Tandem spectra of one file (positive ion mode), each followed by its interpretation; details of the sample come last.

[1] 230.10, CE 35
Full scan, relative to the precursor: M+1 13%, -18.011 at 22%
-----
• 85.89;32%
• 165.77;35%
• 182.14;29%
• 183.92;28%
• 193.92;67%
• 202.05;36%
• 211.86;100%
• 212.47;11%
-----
Ion formula probably C10H16NO5+. The call may need more than this one scan. Elutes at 4603 s.

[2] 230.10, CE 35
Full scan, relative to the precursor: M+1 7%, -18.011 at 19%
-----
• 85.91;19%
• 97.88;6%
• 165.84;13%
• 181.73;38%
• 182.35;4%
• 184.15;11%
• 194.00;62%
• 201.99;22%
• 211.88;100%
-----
Ion formula probably C10H16NO5+. The call may need more than this one scan. Elutes at 4640 s.

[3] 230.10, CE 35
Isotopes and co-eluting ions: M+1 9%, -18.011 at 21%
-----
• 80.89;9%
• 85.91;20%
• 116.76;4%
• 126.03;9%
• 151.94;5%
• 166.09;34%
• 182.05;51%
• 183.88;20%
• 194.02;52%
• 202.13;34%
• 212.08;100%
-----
Ion formula probably C10H16NO5+. The call may need more than this one scan. Elutes at 4734 s.

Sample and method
Study organism: Solanum lycopersicum
Mass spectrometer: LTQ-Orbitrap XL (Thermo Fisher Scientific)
Sample: isolate: KTP001; organism: Solanum lycopersicum; dev stage: stage 3 fruit; tissue: fruit
Project: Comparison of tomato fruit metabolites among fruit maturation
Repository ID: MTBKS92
